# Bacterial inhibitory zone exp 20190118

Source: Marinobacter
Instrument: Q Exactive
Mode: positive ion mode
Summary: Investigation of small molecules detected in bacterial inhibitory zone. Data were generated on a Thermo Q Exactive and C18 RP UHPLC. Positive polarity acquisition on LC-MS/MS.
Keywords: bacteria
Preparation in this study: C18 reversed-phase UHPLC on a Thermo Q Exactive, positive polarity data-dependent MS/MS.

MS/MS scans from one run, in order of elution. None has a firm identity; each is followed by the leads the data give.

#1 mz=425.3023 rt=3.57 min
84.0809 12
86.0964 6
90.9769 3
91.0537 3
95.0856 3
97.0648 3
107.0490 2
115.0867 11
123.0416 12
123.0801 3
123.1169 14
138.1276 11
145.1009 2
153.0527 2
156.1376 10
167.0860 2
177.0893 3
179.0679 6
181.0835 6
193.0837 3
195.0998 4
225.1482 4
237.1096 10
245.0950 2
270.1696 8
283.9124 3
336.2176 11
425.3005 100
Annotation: Low-mass fragments fit 145.1009 C11H13+, 138.1276 C9H16N+, 123.1169 C9H15+, 115.0867 C5H11N2O+, 95.0856 C7H11+, 91.0537 C7H7+, 86.0964 C5H12N+, 84.0809 C5H10N+. Commonly read as 91.0537 (benzyl or tropylium), 86.0964 (leucine or isoleucine immonium), 84.0809 (lysine or pipecolate immonium), though other structures fit.

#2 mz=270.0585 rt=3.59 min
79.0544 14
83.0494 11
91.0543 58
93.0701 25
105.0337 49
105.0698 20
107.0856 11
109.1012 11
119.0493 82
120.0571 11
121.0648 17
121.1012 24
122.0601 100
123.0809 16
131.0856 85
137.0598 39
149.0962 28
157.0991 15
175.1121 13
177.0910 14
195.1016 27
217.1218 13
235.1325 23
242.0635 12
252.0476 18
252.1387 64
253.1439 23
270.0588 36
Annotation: Ion formula C15H12NO2S+; adduct and structure open. This scan alone may not settle the call.

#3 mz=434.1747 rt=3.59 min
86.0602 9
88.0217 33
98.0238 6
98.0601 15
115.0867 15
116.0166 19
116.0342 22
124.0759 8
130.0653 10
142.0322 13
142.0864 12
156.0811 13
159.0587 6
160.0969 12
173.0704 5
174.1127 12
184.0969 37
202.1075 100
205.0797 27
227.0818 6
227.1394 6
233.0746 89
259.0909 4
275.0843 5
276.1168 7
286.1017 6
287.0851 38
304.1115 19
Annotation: Formula candidates: C21H28N3O5S+, score 0.53. The first would be C21H27N3O5S as [M+H]+. If C21H28N3O5S+: assigned ions: 304.1115 C15H18N3O2S+, 287.0851 C15H15N2O2S+, 286.1017 C15H16N3OS+, 276.1168 C14H18N3OS+, 275.0843 C14H15N2O2S+, 259.0909 C14H15N2OS+, 233.0746 C12H13N2OS+, 227.1394 C11H19N2O3+, 227.0818 C13H11N2O2+, 205.0797 C11H13N2S+, 202.1075 C9H16NO4+, 184.0969 C9H14NO3+, 174.1127 C8H16NO3+, 173.0704 C10H9N2O+, 160.0969 C7H14NO3+, 159.0587 C6H11N2OS+, 156.0811 C11H10N+, 142.0864 C7H12NO2+, 142.0322 C6H8NOS+, 130.0653 C9H8N+, 124.0759 C7H10NO+, 116.0342 C4H6NO3+, 116.0166 C4H6NOS+, 115.0867 C5H11N2O+, 98.0601 C5H8NO+, 98.0238 C4H4NO2+, 88.0217 C3H6NS+, 86.0602 C4H8NO+.

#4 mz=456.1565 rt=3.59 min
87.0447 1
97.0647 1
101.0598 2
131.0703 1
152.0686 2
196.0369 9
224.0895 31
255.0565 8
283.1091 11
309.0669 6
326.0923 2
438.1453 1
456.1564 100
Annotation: Formula candidates: C21H27N3NaO5S+, score 0.14.

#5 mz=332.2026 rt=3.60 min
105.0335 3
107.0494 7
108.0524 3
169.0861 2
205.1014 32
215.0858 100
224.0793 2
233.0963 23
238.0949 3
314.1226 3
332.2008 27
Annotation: Formula candidates: C23H26NO+, score 0.14.

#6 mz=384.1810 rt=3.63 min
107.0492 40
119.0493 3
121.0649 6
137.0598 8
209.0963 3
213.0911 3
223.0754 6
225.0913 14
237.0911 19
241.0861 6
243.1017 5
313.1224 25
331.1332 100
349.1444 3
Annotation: Tentatively 2,6-bis[[2-hydroxy-3-(hydroxymethyl)phenyl]methyl]phenol, OCc1cccc(Cc2cccc(Cc3cccc(CO)c3O)c2O)c1O or a related isomer (C22H22O5, [M+NH4]+).
Annotated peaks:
- 107.0492 C7H7O+
- 121.0649 C8H9O+
- 137.0598 C8H9O2+
- 223.0754 C15H11O2+
- 225.0913 C15H13O2+
- 237.0911 C16H13O2+
- 241.0861 C15H13O3+
- 243.1017 C15H15O3+
- 313.1224 C22H17O2+ (H9NO3 lost)
- 331.1332 C22H19O3+ (2 H2O + NH3 lost)
Candidates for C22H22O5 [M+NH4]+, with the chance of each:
- 2,6-bis[[2-hydroxy-3-(hydroxymethyl)phenyl]methyl]phenol, OCc1cccc(Cc2cccc(Cc3cccc(CO)c3O)c2O)c1O: 41%
- 2,4-bis[[4-hydroxy-3-(hydroxymethyl)phenyl]methyl]phenol, OCc1cc(Cc2ccc(O)c(Cc3ccc(O)c(CO)c3)c2)ccc1O: 9%
- something else: 50%

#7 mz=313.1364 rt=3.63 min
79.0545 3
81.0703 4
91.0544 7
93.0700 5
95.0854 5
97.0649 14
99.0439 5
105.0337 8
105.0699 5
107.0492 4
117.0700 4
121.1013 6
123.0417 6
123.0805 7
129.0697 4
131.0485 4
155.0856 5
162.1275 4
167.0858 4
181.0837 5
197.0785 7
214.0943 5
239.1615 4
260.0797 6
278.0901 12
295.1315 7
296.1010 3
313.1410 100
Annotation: Low-mass fragments fit 162.1275 C11H16N+, 155.0856 C12H11+, 129.0697 C10H9+, 121.1013 C9H13+, 117.0700 C9H9+, 105.0699 C8H9+, 95.0854 C7H11+, 93.0700 C7H9+, 91.0544 C7H7+, 81.0703 C6H9+, 79.0545 C6H7+. Commonly read as 91.0544 (benzyl or tropylium), though other structures fit.

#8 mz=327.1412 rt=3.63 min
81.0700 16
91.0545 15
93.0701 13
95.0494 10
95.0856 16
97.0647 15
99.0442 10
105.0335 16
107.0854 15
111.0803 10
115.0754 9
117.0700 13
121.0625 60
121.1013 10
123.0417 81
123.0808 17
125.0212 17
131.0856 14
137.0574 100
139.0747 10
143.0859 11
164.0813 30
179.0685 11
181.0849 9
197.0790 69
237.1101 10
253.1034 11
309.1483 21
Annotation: Likely formula C14H24O7 ([M+Na]+, ion C14H24NaO7+).
Annotated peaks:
- 81.0700 C6H9+
- 91.0545 C7H7+
- 93.0701 C7H9+
- 95.0494 C6H7O+
- 95.0856 C7H11+
- 97.0647 C6H9O+
- 99.0442 C5H7O2+
- 105.0335 C7H5O+
- 107.0854 C8H11+
- 111.0803 C7H11O+
- 115.0754 C6H11O2+
- 117.0700 C9H9+
- 121.0625 C6H10NaO+
- 121.1013 C9H13+
- 123.0417 C5H8NaO2+
- 123.0808 C8H11O+
- 125.0212 C4H6NaO3+
- 131.0856 C10H11+
- 137.0574 C6H10NaO2+
- 139.0747 C8H11O2+
- 143.0859 C11H11+
- 179.0685 C8H12NaO3+
- 197.0790 C8H14NaO4+
- 237.1101 C11H18NaO4+ (C3H6O3 lost)
- 253.1034 C11H18NaO5+ (C3H6O2 lost)

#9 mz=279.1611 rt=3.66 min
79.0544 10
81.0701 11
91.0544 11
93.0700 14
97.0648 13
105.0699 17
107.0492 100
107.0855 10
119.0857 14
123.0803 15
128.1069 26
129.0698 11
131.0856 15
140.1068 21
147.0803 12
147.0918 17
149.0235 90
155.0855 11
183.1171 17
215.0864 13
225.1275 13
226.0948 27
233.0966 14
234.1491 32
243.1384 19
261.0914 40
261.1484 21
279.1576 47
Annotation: Low-mass fragments fit 131.0856 C10H11+, 129.0698 C10H9+, 119.0857 C9H11+, 107.0855 C8H11+, 105.0699 C8H9+, 93.0700 C7H9+, 91.0544 C7H7+, 81.0701 C6H9+, 79.0544 C6H7+.

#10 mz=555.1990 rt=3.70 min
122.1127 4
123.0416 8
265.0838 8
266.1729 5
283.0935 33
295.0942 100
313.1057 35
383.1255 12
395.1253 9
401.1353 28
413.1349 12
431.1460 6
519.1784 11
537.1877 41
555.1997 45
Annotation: Likely formula C31H32O8 ([M+Na]+, ion C31H32NaO8+). Another ion of the same compound would help confirm this.
Annotated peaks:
- 123.0416 C5H8NaO2+
- 265.0838 C15H14NaO3+
- 283.0935 C15H16NaO4+
- 295.0942 C16H16NaO4+
- 401.1353 C23H22NaO5+
- 413.1349 C24H22NaO5+
- 431.1460 C24H24NaO6+
- 537.1877 C31H30NaO7+ (H2O lost)
- 555.1997 C31H32NaO8+ precursor

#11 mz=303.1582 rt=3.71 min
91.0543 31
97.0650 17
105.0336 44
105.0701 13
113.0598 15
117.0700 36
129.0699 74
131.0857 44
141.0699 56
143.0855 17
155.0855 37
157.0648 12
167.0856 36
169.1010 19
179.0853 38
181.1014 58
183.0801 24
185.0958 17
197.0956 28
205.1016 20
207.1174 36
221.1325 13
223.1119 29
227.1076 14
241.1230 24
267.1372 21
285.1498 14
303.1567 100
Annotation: Mass differences fit 2 H2O to 267.1372. Formula candidates: C18H23O4+, score 0.87. If C18H23O4+: fragment formulas: 285.1498 C18H21O3+, 267.1372 C18H19O2+, 241.1230 C16H17O2+, 227.1076 C15H15O2+, 223.1119 C16H15O+, 221.1325 C17H17+, 207.1174 C16H15+, 205.1016 C16H13+, 197.0956 C14H13O+, 185.0958 C13H13O+, 183.0801 C13H11O+, 181.1014 C14H13+, 169.1010 C13H13+, 167.0856 C13H11+, 157.0648 C11H9O+, 155.0855 C12H11+, 143.0855 C11H11+, 141.0699 C11H9+, 131.0857 C10H11+, 129.0699 C10H9+, 117.0700 C9H9+, 113.0598 C6H9O2+, 105.0701 C8H9+, 105.0336 C7H5O+, 97.0650 C6H9O+, 91.0543 C7H7+. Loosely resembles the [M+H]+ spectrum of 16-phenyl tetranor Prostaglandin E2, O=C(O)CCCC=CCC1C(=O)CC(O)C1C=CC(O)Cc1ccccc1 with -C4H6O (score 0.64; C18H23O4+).

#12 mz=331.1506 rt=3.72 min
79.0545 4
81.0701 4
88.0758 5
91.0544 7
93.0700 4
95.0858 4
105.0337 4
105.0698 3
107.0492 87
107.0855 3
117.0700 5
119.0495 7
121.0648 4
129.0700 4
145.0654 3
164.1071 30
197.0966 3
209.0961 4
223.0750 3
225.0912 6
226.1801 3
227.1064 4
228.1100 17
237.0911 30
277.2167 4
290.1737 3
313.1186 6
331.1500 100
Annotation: Tentative composition C17H24NaO5+. This scan alone may not settle the call.
Annotated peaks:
- 79.0545 C6H7+
- 81.0701 C6H9+
- 91.0544 C7H7+
- 93.0700 C7H9+
- 95.0858 C7H11+
- 105.0337 C7H5O+
- 107.0492 C7H7O+
- 117.0700 C9H9+
- 119.0495 C8H7O+
- 121.0648 C8H9O+
- 129.0700 C10H9+
- 209.0961 C15H13O+
- 225.0912 C15H13O2+
- 227.1064 C15H15O2+
- 331.1500 C17H24NaO5+ precursor

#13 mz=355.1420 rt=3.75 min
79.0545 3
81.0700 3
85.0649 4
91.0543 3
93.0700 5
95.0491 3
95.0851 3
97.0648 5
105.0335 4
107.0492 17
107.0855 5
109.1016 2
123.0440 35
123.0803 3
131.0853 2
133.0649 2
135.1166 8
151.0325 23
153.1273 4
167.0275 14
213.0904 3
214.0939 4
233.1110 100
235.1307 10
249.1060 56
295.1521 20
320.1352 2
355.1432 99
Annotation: Low-mass fragments fit 135.1166 C10H15+, 93.0700 C7H9+.

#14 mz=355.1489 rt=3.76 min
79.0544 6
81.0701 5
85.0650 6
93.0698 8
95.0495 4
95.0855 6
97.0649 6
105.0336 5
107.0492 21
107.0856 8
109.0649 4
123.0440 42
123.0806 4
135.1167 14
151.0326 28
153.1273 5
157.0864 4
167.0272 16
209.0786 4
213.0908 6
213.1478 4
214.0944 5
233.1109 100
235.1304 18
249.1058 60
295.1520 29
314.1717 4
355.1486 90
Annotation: Low-mass fragments fit 135.1167 C10H15+, 107.0856 C8H11+, 95.0855 C7H11+, 93.0698 C7H9+, 81.0701 C6H9+, 79.0544 C6H7+.

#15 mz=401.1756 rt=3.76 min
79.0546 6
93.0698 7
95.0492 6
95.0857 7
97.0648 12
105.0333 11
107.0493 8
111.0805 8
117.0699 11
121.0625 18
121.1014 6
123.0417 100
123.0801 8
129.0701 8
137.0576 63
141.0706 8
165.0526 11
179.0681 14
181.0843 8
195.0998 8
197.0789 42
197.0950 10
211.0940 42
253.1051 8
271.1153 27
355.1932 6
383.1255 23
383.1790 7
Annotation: Likely formula C17H30O9 ([M+Na]+, ion C17H30NaO9+). This scan alone may not settle the call.
Annotated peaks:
- 79.0546 C6H7+
- 93.0698 C7H9+
- 95.0492 C6H7O+
- 95.0857 C7H11+
- 97.0648 C6H9O+
- 105.0333 C7H5O+
- 107.0493 C7H7O+
- 111.0805 C7H11O+
- 117.0699 C9H9+
- 121.0625 C6H10NaO+
- 121.1014 C9H13+
- 123.0417 C5H8NaO2+
- 123.0801 C8H11O+
- 129.0701 C10H9+
- 137.0576 C6H10NaO2+
- 141.0706 C11H9+
- 165.0526 C7H10NaO3+
- 179.0681 C8H12NaO3+
- 181.0843 C8H14NaO3+
- 195.0998 C9H16NaO3+
- 197.0789 C8H14NaO4+
- 211.0940 C9H16NaO4+
- 253.1051 C11H18NaO5+
- 271.1153 C11H20NaO6+

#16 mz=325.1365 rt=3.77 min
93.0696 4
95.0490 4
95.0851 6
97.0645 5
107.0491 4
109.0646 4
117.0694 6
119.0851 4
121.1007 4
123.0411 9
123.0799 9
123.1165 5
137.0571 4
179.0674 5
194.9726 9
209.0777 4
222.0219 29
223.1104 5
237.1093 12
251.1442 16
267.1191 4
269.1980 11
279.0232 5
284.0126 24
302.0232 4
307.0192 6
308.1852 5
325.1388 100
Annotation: Low-mass fragments fit 123.1165 C9H15+, 121.1007 C9H13+, 119.0851 C9H11+, 117.0694 C9H9+, 95.0851 C7H11+, 93.0696 C7H9+.

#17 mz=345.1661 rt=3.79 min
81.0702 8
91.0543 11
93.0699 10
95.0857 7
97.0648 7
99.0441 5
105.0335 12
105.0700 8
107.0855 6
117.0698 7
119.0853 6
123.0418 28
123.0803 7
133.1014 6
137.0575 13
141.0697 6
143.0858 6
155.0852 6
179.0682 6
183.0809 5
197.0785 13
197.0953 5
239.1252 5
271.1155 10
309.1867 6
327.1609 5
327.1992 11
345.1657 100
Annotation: Low-mass fragments fit 155.0852 C12H11+, 143.0858 C11H11+, 141.0697 C11H9+, 133.1014 C10H13+, 119.0853 C9H11+, 117.0698 C9H9+, 107.0855 C8H11+, 105.0700 C8H9+, 95.0857 C7H11+, 93.0699 C7H9+, 91.0543 C7H7+, 81.0702 C6H9+. Commonly read as 91.0543 (benzyl or tropylium), though other structures fit.

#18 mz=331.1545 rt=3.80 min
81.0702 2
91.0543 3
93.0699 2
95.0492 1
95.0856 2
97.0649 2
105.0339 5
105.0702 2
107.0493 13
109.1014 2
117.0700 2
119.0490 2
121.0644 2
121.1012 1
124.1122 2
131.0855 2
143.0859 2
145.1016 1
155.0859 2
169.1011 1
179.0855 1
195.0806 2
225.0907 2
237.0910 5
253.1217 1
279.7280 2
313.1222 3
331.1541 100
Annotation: Likely formula C19H22O5 ([M+H]+, ion C19H23O5+).
Annotated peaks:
- 81.0702 C6H9+
- 91.0543 C7H7+
- 93.0699 C7H9+
- 95.0492 C6H7O+
- 95.0856 C7H11+
- 97.0649 C6H9O+
- 105.0339 C7H5O+
- 105.0702 C8H9+
- 107.0493 C7H7O+
- 109.1014 C8H13+
- 117.0700 C9H9+
- 119.0490 C8H7O+
- 121.0644 C8H9O+
- 121.1012 C9H13+
- 131.0855 C10H11+
- 143.0859 C11H11+
- 145.1016 C11H13+
- 155.0859 C12H11+
- 169.1011 C13H13+
- 179.0855 C14H11+
- 195.0806 C14H11O+
- 225.0907 C15H13O2+
- 237.0910 C16H13O2+ (C3H10O3 lost)
- 253.1217 C17H17O2+ (C2H6O3 lost)
- 331.1541 C19H23O5+ precursor

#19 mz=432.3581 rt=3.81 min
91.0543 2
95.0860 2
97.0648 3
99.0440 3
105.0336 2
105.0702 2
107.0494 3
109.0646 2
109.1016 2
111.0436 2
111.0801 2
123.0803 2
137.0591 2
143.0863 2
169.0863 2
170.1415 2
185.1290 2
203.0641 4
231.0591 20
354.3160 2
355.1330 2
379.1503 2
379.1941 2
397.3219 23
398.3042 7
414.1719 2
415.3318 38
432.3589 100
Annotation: Tentative composition C26H46N3O2+.
Annotated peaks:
- 91.0543 C7H7+
- 95.0860 C7H11+
- 97.0648 C6H9O+
- 99.0440 C5H7O2+
- 105.0336 C7H5O+
- 105.0702 C8H9+
- 107.0494 C7H7O+
- 109.0646 C7H9O+
- 109.1016 C8H13+
- 111.0436 C6H7O2+
- 111.0801 C7H11O+
- 123.0803 C8H11O+
- 137.0591 C8H9O2+
- 143.0863 C11H11+
- 185.1290 C9H17N2O2+
- 354.3160 C25H40N+ (CH6N2O2 lost)
- 397.3219 C26H41N2O+ (H2O + NH3 lost)
- 415.3318 C26H43N2O2+ (NH3 lost)
- 432.3589 C26H46N3O2+ precursor
